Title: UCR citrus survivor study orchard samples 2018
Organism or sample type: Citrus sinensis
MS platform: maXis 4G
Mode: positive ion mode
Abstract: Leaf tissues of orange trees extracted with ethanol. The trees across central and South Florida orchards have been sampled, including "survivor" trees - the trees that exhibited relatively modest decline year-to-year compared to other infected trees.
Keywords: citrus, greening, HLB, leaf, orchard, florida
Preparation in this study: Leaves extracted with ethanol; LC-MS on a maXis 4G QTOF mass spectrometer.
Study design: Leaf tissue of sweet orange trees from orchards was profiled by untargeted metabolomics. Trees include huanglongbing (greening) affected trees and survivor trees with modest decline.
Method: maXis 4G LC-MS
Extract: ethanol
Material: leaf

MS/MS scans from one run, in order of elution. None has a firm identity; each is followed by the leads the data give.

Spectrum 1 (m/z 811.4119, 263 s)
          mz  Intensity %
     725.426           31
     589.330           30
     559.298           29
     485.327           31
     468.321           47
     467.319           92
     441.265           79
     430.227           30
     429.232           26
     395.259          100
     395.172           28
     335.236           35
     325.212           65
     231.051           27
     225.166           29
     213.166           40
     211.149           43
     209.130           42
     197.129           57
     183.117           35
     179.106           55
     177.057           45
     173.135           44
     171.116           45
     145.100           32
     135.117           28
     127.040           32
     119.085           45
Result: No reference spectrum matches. No formula scored well. Low-mass fragments fit 171.116 C13H15+, 135.117 C10H15+, 119.085 C9H11+.

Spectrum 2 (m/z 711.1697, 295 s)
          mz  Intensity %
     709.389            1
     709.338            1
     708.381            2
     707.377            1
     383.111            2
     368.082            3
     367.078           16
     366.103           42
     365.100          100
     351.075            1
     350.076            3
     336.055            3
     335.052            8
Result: Tentative composition C36H32NaO14+. Confidence 0.83.
Peak formulas, by exact mass: 335.052 C17H12NaO6+; 365.100 C19H18NaO6+; 367.078 C18H16NaO7+
Ranked candidates for C18H16O7 [2M+Na]+: 0.25 Trypacidin, COC(=O)C1=CC(=O)C=C(OC)C12Oc1cc(C)cc(OC)c1C2=O; 0.75 something else

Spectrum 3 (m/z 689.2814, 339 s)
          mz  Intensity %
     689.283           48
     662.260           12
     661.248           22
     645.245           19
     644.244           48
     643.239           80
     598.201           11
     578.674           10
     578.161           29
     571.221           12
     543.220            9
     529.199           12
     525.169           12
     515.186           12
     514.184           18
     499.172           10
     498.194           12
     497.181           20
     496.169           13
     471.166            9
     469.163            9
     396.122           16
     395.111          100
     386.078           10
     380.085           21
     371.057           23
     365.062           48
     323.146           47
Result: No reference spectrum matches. No formula scored well. Neutral losses: C2H4 to 661.248, C2H6O to 643.239.

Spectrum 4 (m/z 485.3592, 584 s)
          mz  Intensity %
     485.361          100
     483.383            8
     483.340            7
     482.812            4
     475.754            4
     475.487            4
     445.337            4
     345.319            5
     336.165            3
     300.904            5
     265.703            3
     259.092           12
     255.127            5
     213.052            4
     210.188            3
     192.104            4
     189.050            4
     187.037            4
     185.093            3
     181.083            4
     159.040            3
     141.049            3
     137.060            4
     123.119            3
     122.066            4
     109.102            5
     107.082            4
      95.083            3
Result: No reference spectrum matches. No formula scored well. Low-mass fragments fit 107.082 C3H11N2O2+.

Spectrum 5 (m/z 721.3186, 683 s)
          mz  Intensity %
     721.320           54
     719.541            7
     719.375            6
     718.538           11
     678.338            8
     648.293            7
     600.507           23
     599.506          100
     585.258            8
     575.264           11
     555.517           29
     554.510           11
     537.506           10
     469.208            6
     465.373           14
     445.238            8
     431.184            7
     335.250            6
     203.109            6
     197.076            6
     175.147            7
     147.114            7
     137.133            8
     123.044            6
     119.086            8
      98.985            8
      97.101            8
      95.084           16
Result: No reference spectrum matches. No formula scored well. Low-mass fragments fit 123.044 C7H7O2+, 97.101 C7H13+.
